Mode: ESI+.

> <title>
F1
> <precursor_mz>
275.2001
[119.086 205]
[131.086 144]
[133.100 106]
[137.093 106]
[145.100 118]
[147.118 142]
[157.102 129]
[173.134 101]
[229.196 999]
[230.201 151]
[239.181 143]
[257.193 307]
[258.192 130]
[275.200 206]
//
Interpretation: Neutral losses: 2 H2O to 239.181, CH2O2 to 229.196. Ion C18H27O2+, likely [M+H]+ of C18H26O2; structure open. (p = 0.72). It comes off at 491 s.

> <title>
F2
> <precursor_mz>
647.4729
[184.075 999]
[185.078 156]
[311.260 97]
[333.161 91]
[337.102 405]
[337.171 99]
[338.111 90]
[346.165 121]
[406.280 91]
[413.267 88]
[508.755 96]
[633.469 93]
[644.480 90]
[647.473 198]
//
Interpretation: Unassigned. It comes off at 535 s.

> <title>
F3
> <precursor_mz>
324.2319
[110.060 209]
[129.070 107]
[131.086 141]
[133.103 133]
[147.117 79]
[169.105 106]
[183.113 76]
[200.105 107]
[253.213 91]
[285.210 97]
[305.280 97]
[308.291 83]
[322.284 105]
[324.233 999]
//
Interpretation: Best ion formula, uncertain: C22H30NO+. It comes off at 540 s.

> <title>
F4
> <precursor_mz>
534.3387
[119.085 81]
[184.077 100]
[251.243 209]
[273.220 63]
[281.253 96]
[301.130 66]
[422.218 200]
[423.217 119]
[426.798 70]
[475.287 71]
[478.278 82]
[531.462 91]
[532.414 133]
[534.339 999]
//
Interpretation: Neutral losses: C4H8 to 478.278. It comes off at 549 s.

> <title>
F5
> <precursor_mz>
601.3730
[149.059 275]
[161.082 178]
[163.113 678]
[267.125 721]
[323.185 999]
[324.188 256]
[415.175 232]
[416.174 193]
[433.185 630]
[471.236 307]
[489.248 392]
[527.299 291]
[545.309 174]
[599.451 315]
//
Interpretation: Neutral losses: C4H8 to 545.309. Best ion formula, uncertain: C35H53O8+. (p = 0.55). It comes off at 553 s.
Possible structures for C35H52O8 [M+H]+ (probability): CC(C)(C)c1cc(CCC(=O)OCC(CO)(CO)COC(=O)CCc2cc(C(C)(C)C)c(O)c(C(C)(C)C)c2)ccc1O (in silico) (13%); something else (87%)

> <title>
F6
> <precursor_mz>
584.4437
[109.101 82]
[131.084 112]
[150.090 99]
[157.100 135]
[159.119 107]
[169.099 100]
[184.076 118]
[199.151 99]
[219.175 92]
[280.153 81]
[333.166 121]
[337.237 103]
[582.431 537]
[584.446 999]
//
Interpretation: No annotation. It comes off at 553 s.

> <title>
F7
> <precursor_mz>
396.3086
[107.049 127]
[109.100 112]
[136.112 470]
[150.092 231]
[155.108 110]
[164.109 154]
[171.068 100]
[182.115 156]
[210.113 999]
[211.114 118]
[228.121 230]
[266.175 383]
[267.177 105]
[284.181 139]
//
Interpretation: Low-mass fragments fit 155.108 C9H15O2+, 136.112 C9H14N+. Tentative formulas, best first: C23H42NO4+ (score 0.24, explains 62%). It comes off at 564 s.

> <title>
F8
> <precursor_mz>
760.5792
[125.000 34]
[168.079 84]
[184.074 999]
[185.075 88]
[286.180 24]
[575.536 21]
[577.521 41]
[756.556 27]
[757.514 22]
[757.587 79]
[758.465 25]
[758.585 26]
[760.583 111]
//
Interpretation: Ion C42H83NO8P+, likely [M+H]+ of C42H82NO8P; structure open. Likely class: Glycerophospholipids. (p = 0.75). It comes off at 567 s.

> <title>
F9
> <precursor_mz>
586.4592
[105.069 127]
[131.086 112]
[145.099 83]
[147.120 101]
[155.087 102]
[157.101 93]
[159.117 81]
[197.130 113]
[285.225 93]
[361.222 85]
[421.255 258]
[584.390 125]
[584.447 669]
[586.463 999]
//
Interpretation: Low-mass fragments fit 159.117 C12H15+, 157.101 C12H13+, 155.087 C12H11+, 131.086 C10H11+. It comes off at 571 s.

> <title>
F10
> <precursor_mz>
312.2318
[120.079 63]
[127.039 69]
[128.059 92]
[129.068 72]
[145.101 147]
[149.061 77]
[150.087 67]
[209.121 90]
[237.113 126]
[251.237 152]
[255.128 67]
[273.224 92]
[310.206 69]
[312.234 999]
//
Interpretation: Best ion formula, uncertain: C21H30NO+. It comes off at 571 s.

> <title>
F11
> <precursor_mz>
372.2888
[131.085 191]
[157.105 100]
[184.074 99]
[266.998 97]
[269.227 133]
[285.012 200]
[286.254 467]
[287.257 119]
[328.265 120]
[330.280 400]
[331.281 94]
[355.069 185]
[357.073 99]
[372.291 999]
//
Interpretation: Neutral losses: C2H2O to 330.280. Fragments: 330.280 C22H36NO+, 286.254 C20H32N+, 131.085 C10H11+. Best ion formula, uncertain: C24H38NO2+. (p = 0.89). It comes off at 574 s.

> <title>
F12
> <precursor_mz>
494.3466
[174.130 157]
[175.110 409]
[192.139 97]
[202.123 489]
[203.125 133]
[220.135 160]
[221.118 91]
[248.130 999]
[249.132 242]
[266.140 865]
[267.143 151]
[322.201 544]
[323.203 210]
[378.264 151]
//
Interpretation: Ion C28H48NO6+, likely [M+H]+ of C28H47NO6; structure open. Another ion of the same compound would help confirm this. (p = 0.85). It comes off at 575 s.

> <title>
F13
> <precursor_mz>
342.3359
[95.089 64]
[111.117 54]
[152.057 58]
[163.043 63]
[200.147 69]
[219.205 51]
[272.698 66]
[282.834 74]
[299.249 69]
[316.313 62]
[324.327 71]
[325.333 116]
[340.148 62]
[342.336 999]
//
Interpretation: Neutral losses: H2O to 324.327. Best ion formula, uncertain: C21H44NO2+. It comes off at 577 s.

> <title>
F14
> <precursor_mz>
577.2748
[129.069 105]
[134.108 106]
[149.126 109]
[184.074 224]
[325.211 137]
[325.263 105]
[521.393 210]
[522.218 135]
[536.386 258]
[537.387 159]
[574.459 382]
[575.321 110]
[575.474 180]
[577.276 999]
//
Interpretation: Not annotated. It comes off at 578 s.

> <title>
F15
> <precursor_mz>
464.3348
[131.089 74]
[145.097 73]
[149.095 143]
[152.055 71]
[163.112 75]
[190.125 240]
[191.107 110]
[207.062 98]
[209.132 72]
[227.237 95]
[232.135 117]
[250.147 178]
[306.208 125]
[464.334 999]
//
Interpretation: Low-mass fragments fit 145.097 C6H13N2O2+. It comes off at 579 s.

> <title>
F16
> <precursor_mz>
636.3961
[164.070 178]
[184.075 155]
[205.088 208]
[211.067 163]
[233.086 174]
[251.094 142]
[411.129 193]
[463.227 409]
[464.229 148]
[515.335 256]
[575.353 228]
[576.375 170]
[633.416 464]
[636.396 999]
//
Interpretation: Neutral losses: C2H4O2 to 576.375. It comes off at 581 s.

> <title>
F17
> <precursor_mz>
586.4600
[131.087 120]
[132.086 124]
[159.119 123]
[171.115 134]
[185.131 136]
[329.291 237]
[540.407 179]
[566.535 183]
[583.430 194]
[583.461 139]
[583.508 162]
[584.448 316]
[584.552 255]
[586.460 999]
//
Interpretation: Low-mass fragments fit 131.087 C10H11+. It comes off at 594 s.

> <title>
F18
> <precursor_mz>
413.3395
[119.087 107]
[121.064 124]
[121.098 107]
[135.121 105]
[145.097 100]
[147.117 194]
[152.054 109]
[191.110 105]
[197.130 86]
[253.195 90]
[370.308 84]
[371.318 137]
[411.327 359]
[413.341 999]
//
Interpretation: Main product ions: 253.195 C19H25+, 147.117 C11H15+. Best ion formula, uncertain: C28H45O2+. It comes off at 598 s.

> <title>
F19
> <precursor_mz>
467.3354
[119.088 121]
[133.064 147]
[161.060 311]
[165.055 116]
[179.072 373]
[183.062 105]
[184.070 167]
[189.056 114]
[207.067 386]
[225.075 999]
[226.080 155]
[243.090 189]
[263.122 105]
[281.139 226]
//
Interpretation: Best ion formula, uncertain: C27H47O6+. (p = 0.84). It comes off at 600 s.

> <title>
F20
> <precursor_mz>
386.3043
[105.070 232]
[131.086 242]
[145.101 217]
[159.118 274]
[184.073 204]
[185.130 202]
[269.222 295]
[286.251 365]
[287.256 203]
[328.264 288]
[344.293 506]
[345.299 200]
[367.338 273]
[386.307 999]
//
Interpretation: Neutral losses: C2H2O to 344.293. Low-mass fragments fit 159.118 C12H15+, 145.101 C11H13+, 131.086 C10H11+, 105.070 C8H9+. It comes off at 602 s.

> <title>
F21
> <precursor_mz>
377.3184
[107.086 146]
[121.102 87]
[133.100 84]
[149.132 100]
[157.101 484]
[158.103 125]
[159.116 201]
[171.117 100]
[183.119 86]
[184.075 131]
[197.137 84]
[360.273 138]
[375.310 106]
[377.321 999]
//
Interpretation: Low-mass fragments fit 171.117 C13H15+, 121.102 C9H13+, 107.086 C8H11+. It comes off at 602 s.

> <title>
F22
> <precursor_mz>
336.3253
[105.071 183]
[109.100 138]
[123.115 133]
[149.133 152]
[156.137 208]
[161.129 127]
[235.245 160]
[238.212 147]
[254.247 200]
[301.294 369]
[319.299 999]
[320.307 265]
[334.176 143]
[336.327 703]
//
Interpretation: Neutral losses: NH3 to 319.299. Main product ions: 319.299 C22H39O+, 156.137 C9H18NO+. Best ion formula, uncertain: C22H42NO+. (p = 0.83). It comes off at 605 s.

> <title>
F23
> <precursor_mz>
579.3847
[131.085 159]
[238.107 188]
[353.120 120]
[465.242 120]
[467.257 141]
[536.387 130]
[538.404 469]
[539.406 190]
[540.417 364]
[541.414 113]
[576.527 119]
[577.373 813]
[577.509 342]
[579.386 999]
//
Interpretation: Not annotated. It comes off at 609 s.

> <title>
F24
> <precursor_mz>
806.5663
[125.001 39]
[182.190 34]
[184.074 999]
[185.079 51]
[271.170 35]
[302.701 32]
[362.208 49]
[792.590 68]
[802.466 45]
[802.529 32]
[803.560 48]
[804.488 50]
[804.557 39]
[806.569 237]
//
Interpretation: Ion C46H81NO8P+, likely [M+H]+ of C46H80NO8P; structure open. Likely class: Glycerophospholipids. (p = 0.96). It comes off at 611 s.

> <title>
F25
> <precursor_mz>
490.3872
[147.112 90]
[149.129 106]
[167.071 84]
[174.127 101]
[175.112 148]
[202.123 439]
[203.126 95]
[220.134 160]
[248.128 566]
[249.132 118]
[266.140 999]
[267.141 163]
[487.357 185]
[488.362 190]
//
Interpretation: Best ion formula, uncertain: C30H52NO4+. (p = 0.58). It comes off at 630 s.

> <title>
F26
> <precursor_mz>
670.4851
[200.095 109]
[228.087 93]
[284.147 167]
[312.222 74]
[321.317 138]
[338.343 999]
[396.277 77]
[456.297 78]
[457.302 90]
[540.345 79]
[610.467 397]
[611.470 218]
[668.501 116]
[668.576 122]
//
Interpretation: Neutral losses: C2H4O2 to 610.467. Tentative formulas, best first: C37H69NO7P+ (score 0.11, explains 87%). It comes off at 636 s.

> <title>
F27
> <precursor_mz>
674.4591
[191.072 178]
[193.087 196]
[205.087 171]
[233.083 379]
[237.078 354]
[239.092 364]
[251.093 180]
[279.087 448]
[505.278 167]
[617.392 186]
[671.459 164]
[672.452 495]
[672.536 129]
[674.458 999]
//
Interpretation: Tentative formulas, best first: C39H64NO8+ (score 0.11, explains 88%). It comes off at 642 s.

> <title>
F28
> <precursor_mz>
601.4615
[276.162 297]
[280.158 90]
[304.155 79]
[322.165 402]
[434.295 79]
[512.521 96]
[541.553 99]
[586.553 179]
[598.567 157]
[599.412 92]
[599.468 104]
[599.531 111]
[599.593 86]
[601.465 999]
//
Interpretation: Not annotated. It comes off at 642 s.

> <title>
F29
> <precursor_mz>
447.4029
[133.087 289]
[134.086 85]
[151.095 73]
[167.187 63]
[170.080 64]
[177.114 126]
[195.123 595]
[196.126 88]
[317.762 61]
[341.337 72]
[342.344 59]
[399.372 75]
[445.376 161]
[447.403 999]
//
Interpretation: Ion C26H55O5+, likely [M+H]+ of C26H54O5; structure open. (p = 0.81). It comes off at 646 s.
Possible structures for C26H54O5 [M+H]+ (probability): 2-[2-[2-(2-octadecoxyethoxy)ethoxy]ethoxy]ethanol, CCCCCCCCCCCCCCCCCCOCCOCCOCCOCCO (46%); something else (54%)

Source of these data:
Organism or sample type: Tunicata
Instrument: Bruker Maxis qTOF
Preparation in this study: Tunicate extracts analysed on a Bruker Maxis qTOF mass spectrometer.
Sample: method: Bruker Maxis qTOF; material: tunicate extract; setting: South Africa marine collection
Dataset: South African Tunicate Collection
Accession: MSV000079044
